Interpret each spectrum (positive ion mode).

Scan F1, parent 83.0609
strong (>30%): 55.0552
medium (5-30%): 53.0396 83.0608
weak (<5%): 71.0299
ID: Ion C4H7N2+, likely [M+H]+ of C4H6N2; structure open. It comes off at 731 s.

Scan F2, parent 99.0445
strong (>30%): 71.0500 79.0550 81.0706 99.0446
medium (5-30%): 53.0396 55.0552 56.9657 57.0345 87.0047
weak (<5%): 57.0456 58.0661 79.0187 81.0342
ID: Tentative composition C5H7O2+. It comes off at 728 s.

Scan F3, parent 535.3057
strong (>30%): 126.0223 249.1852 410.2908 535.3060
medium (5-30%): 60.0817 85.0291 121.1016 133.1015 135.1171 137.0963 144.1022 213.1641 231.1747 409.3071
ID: Ion C25H47N2O8S+, likely [M+H]+ of C25H46N2O8S; structure open. It comes off at 716 s.
Peak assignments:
535.3060: C25H47N2O8S+ precursor
410.2908: C23H40NO5+
409.3071: C23H41N2O4+
249.1852: C16H25O2+
231.1747: C16H23O+
213.1641: C16H21+
144.1022: C7H14NO2+
137.0963: C9H13O+
135.1171: C10H15+
133.1015: C10H13+
126.0223: C2H8NO3S+
121.1016: C9H13+
85.0291: C4H5O2+
60.0817: C3H10N+
Possible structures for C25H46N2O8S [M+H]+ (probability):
0.18 C[N+](C)(C)CC(CC(=O)[O-])OC(=O)CCCCCCCC=CCCCCCC(=O)NCCS(=O)(=O)O (in silico)
0.82 something else

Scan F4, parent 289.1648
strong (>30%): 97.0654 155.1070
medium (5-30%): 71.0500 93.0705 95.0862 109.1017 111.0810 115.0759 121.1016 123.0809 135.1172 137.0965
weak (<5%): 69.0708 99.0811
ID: Tentative composition C14H25O6+. It comes off at 719 s.
Peak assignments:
155.1070: C9H15O2+
137.0965: C9H13O+
135.1172: C10H15+
123.0809: C8H11O+
121.1016: C9H13+
115.0759: C6H11O2+
111.0810: C7H11O+
109.1017: C8H13+
99.0811: C6H11O+
97.0654: C6H9O+
95.0862: C7H11+
93.0705: C7H9+
71.0500: C4H7O+
69.0708: C5H9+

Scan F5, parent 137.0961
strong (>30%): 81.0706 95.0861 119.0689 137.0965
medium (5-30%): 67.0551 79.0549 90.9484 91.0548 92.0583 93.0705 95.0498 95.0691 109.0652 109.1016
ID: Ion C9H13O+, likely [M+H]+ of C9H12O; structure open. It comes off at 736 s.
Peak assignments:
137.0965: C9H13O+ precursor
109.1016: C8H13+ (loss of CO)
109.0652: C7H9O+ (loss of C2H4)
95.0861: C7H11+ (loss of C2H2O)
95.0498: C6H7O+ (loss of C3H6)
93.0705: C7H9+ (loss of C2H4O)
91.0548: C7H7+ (loss of C2H6O)
81.0706: C6H9+ (loss of C3H4O)
79.0549: C6H7+ (loss of C3H6O)
67.0551: C5H7+ (loss of C4H6O)
Possible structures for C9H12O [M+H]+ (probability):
0.06 1-Phenyl-1-propanol, CCC(O)c1ccccc1
0.04 4-ethylbenzyl alcohol, CCc1ccc(CO)cc1
0.03 Cc1ccc(C(C)O)cc1
0.87 something else

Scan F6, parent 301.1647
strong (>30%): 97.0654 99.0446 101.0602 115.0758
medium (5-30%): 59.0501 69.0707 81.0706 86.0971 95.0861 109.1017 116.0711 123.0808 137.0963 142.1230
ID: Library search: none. No formula scored well. By mass alone: 116.0711 C5H10NO2+, 109.1017 C8H13+, 101.0602 C5H9O2+, 99.0446 C5H7O2+, 97.0654 C6H9O+, 95.0861 C7H11+, 86.0971 C5H12N+, 81.0706 C6H9+, 69.0707 C5H9+, 59.0501 C3H7O+. Often a marker: 86.0971 (leucine or isoleucine immonium); isomers are possible. It comes off at 732 s.

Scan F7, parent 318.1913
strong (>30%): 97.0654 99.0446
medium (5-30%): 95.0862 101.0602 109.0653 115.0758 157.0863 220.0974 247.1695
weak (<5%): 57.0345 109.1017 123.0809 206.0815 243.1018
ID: Ion C15H28NO6+, likely [M+NH4]+ of C15H24O6; structure open. A better scan would help confirm this. It comes off at 726 s.
Peak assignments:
220.0974: C12H14NO3+ (loss of C3H14O3)
157.0863: C8H13O3+
123.0809: C8H11O+
115.0758: C6H11O2+
109.1017: C8H13+
109.0653: C7H9O+
101.0602: C5H9O2+
99.0446: C5H7O2+
97.0654: C6H9O+
95.0862: C7H11+

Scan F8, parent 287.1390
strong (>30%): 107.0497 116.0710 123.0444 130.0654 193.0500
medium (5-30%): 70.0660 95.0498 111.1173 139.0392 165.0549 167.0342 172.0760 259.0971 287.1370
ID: Likely 1-[3-(1H-indol-3-yl)propanoyl]pyrrolidine-2-carboxylic acid, O=C(O)C1CCCN1C(=O)CCc1c[nH]c2ccccc12 (C16H18N2O3, [M+H]+). It comes off at 729 s.
Peak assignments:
287.1370: C16H19N2O3+ precursor
172.0760: C11H10NO+ (piece *C(=O)CCc1c[nH]c2ccccc12)
165.0549: C9H9O3+
139.0392: C7H7O3+
130.0654: C9H8N+ indolylmethyl (quinolinium)
123.0444: C7H7O2+
116.0710: C5H10NO2+ (piece *N1CCCC1C(=O)O)
111.1173: C8H15+
107.0497: C7H7O+
95.0498: C6H7O+
70.0660: C4H8N+ pyrrolinium (proline/pyrrolidine immonium)
Possible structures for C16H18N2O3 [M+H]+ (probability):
0.72 1-[3-(1H-indol-3-yl)propanoyl]pyrrolidine-2-carboxylic acid, O=C(O)C1CCCN1C(=O)CCc1c[nH]c2ccccc12
0.03 1-[3-(1H-indol-5-yl)propanoyl]pyrrolidine-2-carboxylic acid, O=C(O)C1CCCN1C(=O)CCc1ccc2[nH]ccc2c1
0.25 something else

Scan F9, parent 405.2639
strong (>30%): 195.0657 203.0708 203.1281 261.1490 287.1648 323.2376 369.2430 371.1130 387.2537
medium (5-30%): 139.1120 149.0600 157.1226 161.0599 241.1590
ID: Ion C24H37O5+, likely [M+H]+ of C24H36O5; structure open. It comes off at 715 s.
Peak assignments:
387.2537: C24H35O4+ (loss of H2O)
369.2430: C24H33O3+ (loss of 2 H2O)
323.2376: C23H31O+ (loss of CH6O4)
287.1648: C18H23O3+
261.1490: C16H21O3+
241.1590: C17H21O+
203.1281: C10H19O4+
203.0708: C12H11O3+
195.0657: C10H11O4+
161.0599: C10H9O2+
157.1226: C9H17O2+
149.0600: C9H9O2+
139.1120: C9H15O+

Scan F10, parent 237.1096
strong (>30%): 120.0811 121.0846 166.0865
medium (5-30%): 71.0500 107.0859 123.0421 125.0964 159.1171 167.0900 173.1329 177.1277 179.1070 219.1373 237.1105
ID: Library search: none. No formula scored well. By mass alone: 120.0811 C8H10N+, 107.0859 C8H11+, 71.0500 C4H7O+. Often a marker: 120.0811 (phenylalanine immonium); isomers are possible. It comes off at 730 s.

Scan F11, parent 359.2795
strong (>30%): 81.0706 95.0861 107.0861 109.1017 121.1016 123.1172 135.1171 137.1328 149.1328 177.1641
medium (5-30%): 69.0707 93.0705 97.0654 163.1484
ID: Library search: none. No formula scored well. By mass alone: 149.1328 C11H17+, 137.1328 C10H17+, 135.1171 C10H15+, 123.1172 C9H15+, 121.1016 C9H13+, 109.1017 C8H13+, 107.0861 C8H11+, 97.0654 C6H9O+, 95.0861 C7H11+, 93.0705 C7H9+, 81.0706 C6H9+, 69.0707 C5H9+. It comes off at 721 s.

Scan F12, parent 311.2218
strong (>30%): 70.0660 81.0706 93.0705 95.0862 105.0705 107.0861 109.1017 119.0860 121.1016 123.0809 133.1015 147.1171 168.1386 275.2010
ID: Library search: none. No formula scored well. Losses from the precursor: 2 H2O to 275.2010. By mass alone: 147.1171 C11H15+, 133.1015 C10H13+, 121.1016 C9H13+, 119.0860 C9H11+, 109.1017 C8H13+, 107.0861 C8H11+, 105.0705 C8H9+, 95.0862 C7H11+, 93.0705 C7H9+, 81.0706 C6H9+, 70.0660 C4H8N+. Often a marker: 70.0660 (proline immonium); isomers are possible. It comes off at 712 s.

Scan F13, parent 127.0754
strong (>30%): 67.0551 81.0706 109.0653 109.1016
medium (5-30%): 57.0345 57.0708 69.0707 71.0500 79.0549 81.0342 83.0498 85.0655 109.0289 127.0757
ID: Ion C7H11O2+, likely [M+H]+ of C7H10O2; structure open. It comes off at 723 s.
Peak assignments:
127.0757: C7H11O2+ precursor
109.0653: C7H9O+ (loss of H2O)
85.0655: C5H9O+ (loss of C2H2O)
83.0498: C5H7O+ (loss of C2H4O)
81.0706: C6H9+ (loss of CH2O2)
81.0342: C5H5O+ (loss of C2H6O)
79.0549: C6H7+ (loss of CH4O2)
71.0500: C4H7O+ (loss of C3H4O)
69.0707: C5H9+ (loss of C2H2O2)
67.0551: C5H7+ (loss of C2H4O2)
57.0708: C4H9+ (loss of C3H2O2)
57.0345: C3H5O+ (loss of C4H6O)

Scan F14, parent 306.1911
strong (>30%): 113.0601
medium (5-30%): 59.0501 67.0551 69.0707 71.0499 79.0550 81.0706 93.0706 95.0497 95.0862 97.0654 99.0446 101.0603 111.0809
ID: Ion C14H28NO6+, likely [M+NH4]+ of C14H24O6; structure open. It comes off at 738 s.
Peak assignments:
113.0601: C6H9O2+
111.0809: C7H11O+
101.0603: C5H9O2+
99.0446: C5H7O2+
97.0654: C6H9O+
95.0862: C7H11+
95.0497: C6H7O+
93.0706: C7H9+
81.0706: C6H9+
79.0550: C6H7+
71.0499: C4H7O+
69.0707: C5H9+
67.0551: C5H7+
59.0501: C3H7O+

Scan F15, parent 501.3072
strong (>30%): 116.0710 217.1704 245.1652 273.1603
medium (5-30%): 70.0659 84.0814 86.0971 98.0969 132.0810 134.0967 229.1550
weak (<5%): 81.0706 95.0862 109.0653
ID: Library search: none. Ranked ion formulas (unconfirmed): C27H41N4O5+, score 0.12. By mass alone: 134.0967 C9H12N+, 132.0810 C9H10N+, 116.0710 C5H10NO2+, 98.0969 C6H12N+, 86.0971 C5H12N+, 84.0814 C5H10N+, 70.0659 C4H8N+. Often a marker: 86.0971 (leucine or isoleucine immonium); isomers are possible. It comes off at 718 s.

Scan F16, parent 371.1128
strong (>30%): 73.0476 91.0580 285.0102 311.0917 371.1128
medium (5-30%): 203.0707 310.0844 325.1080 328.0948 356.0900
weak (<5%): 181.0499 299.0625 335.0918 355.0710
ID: Tentative composition C20H19O7+. It comes off at 713 s.

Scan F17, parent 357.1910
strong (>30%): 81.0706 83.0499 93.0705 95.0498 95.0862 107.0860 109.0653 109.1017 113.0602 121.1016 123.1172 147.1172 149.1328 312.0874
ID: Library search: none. No formula scored well. By mass alone: 149.1328 C11H17+, 147.1172 C11H15+, 123.1172 C9H15+, 121.1016 C9H13+, 109.1017 C8H13+, 109.0653 C7H9O+, 107.0860 C8H11+, 95.0862 C7H11+, 95.0498 C6H7O+, 93.0705 C7H9+, 83.0499 C5H7O+, 81.0706 C6H9+. It comes off at 710 s.

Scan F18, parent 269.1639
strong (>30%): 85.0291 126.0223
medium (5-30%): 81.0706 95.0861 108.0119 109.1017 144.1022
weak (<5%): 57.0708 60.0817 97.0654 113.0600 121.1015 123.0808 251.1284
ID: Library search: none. No formula scored well. By mass alone: 109.1017 C8H13+, 95.0861 C7H11+, 81.0706 C6H9+. It comes off at 733 s.

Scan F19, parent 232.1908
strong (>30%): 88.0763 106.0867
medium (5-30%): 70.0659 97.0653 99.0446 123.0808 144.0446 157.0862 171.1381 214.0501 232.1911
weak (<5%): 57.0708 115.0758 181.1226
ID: Likely N,N-bis(2-hydroxyethyl)octanamide, CCCCCCCC(=O)N(CCO)CCO (C12H25NO3, [M+H]+). It comes off at 731 s.
Peak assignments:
232.1911: C12H26NO3+ precursor
171.1381: C10H19O2+ (loss of C2H7NO)
123.0808: C8H11O+
115.0758: C6H11O2+
106.0867: C4H12NO2+ (piece *N(CCO)CCO)
99.0446: C5H7O2+
97.0653: C6H9O+
88.0763: C4H10NO+
70.0659: C4H8N+
57.0708: C4H9+ (piece *CCCC)
Possible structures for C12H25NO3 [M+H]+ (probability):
0.74 N,N-bis(2-hydroxyethyl)octanamide, CCCCCCCC(=O)N(CCO)CCO
0.26 something else

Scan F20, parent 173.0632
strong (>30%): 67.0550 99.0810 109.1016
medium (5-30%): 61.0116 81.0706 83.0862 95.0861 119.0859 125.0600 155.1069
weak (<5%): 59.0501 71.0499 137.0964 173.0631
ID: Ion C8H13O2S+, likely [M+H]+ of C8H12O2S; structure open. It comes off at 715 s.
Peak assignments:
173.0631: C8H13O2S+ precursor
125.0600: C7H9O2+ (loss of CH4S)
109.1016: C8H13+ (loss of O2S)
99.0810: C6H11O+ (loss of C2H2OS)
95.0861: C7H11+ (loss of CH2O2S)
83.0862: C6H11+ (loss of C2H2O2S)
81.0706: C6H9+ (loss of C2H4O2S)
67.0550: C5H7+
61.0116: C2H5S+

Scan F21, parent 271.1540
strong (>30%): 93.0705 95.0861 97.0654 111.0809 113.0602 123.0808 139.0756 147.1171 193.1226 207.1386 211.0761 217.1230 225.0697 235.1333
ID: Tentative composition C14H23O5+. It comes off at 735 s.
Peak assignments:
235.1333: C14H19O3+ (loss of 2 H2O)
217.1230: C14H17O2+ (loss of 3 H2O)
207.1386: C13H19O2+ (loss of CH2O2 + H2O)
193.1226: C12H17O2+ (loss of C2H6O3)
147.1171: C11H15+
139.0756: C8H11O2+
123.0808: C8H11O+
113.0602: C6H9O2+
111.0809: C7H11O+
97.0654: C6H9O+
95.0861: C7H11+
93.0705: C7H9+

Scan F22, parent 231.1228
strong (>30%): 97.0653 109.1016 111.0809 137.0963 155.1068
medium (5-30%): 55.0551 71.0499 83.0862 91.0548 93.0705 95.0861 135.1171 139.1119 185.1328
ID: Tentative composition C11H19O5+. It comes off at 741 s.
Peak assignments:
155.1068: C9H15O2+ (loss of C2H4O3)
139.1119: C9H15O+ (loss of C2H4O4)
137.0963: C9H13O+ (loss of C2H6O4)
135.1171: C10H15+ (loss of CH4O5)
111.0809: C7H11O+
109.1016: C8H13+
97.0653: C6H9O+
95.0861: C7H11+
93.0705: C7H9+
91.0548: C7H7+
83.0862: C6H11+
71.0499: C4H7O+
55.0551: C4H7+

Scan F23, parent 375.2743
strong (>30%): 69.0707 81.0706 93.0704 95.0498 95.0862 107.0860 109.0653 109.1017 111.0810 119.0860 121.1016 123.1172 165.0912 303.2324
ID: Ion C20H39O6+, likely [M+H]+ of C20H38O6; structure open. It comes off at 740 s.
Peak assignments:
303.2324: C20H31O2+ (loss of H8O4)
165.0912: C10H13O2+
123.1172: C9H15+
121.1016: C9H13+
119.0860: C9H11+
111.0810: C7H11O+
109.1017: C8H13+
109.0653: C7H9O+
107.0860: C8H11+
95.0862: C7H11+
95.0498: C6H7O+
93.0704: C7H9+
81.0706: C6H9+
69.0707: C5H9+

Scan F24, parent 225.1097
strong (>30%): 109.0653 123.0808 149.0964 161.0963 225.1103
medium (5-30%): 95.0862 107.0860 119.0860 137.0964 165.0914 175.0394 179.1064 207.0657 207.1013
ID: Tentative composition C10H18NaO4+. A better scan would help confirm this. It comes off at 712 s.
Peak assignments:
225.1103: C10H18NaO4+ precursor
165.0914: C10H13O2+ (loss of H5NaO2)
149.0964: C10H13O+ (loss of H5NaO3)
137.0964: C9H13O+ (loss of CH5NaO3)
123.0808: C8H11O+
119.0860: C9H11+
109.0653: C7H9O+
107.0860: C8H11+
95.0862: C7H11+

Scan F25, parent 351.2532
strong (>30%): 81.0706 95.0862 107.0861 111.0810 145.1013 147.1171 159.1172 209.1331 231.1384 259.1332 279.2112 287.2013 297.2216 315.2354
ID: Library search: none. No formula scored well. Losses from the precursor: 3 H2O to 297.2216. By mass alone: 159.1172 C12H15+, 147.1171 C11H15+, 145.1013 C11H13+, 107.0861 C8H11+, 95.0862 C7H11+, 81.0706 C6H9+. It comes off at 718 s.

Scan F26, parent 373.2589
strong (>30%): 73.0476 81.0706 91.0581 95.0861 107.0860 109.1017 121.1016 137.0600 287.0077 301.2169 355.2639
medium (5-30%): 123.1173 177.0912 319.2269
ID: Ion C20H37O6+, likely [M+H]+ of C20H36O6; structure open. It comes off at 727 s.
Peak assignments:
319.2269: C20H31O3+ (loss of 3 H2O)
301.2169: C20H29O2+ (loss of H8O4)
177.0912: C11H13O2+
137.0600: C8H9O2+
123.1173: C9H15+
121.1016: C9H13+
109.1017: C8H13+
107.0860: C8H11+
95.0861: C7H11+
81.0706: C6H9+

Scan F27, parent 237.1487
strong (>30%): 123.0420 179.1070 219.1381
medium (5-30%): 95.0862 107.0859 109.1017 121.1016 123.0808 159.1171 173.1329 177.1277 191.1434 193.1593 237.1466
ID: Ion formula C14H21O3+; adduct and structure open. It comes off at 737 s.
Peak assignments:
219.1381: C14H19O2+ (loss of H2O)
193.1593: C13H21O+ (loss of CO2)
191.1434: C13H19O+ (loss of CH2O2)
179.1070: C11H15O2+ (loss of C3H6O)
177.1277: C12H17O+ (loss of C2H4O2)
173.1329: C13H17+ (loss of CH2O2 + H2O)
159.1171: C12H15+ (loss of C2H6O3)
123.0808: C8H11O+
121.1016: C9H13+
109.1017: C8H13+
107.0859: C8H11+
95.0862: C7H11+
Possible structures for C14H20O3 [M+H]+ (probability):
0.20 CC(=O)C=C(C)C12OOC(C=C1C)CC2(C)C
0.80 something else

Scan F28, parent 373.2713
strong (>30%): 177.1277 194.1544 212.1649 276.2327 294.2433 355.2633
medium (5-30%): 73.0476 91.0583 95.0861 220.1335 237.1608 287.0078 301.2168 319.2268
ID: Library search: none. Ranked ion formulas (unconfirmed): C19H37N2O5+, score 0.17. Losses from the precursor: H2O to 355.2633. By mass alone: 95.0861 C7H11+. It comes off at 732 s.

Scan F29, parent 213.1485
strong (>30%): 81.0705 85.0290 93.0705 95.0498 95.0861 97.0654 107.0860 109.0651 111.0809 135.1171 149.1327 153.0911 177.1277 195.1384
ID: Ion C12H21O3+, likely [M+H]+ of C12H20O3; structure open. It comes off at 738 s.
Peak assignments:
195.1384: C12H19O2+ (loss of H2O)
177.1277: C12H17O+ (loss of 2 H2O)
153.0911: C9H13O2+ (loss of C3H8O)
149.1327: C11H17+ (loss of CH2O2 + H2O)
135.1171: C10H15+ (loss of C2H6O3)
111.0809: C7H11O+
109.0651: C7H9O+
107.0860: C8H11+
97.0654: C6H9O+
95.0861: C7H11+
95.0498: C6H7O+
93.0705: C7H9+
85.0290: C4H5O2+
81.0705: C6H9+

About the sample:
Organism: Mus musculus
Acquired on: Q-Exactive
Study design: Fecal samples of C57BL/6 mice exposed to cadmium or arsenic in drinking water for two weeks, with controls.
Method: nanoLC Q-Exactive positive DDA
Strain: C57BL/6
Material: feces
Time: 2 weeks exposure
Medium: drinking water
Project: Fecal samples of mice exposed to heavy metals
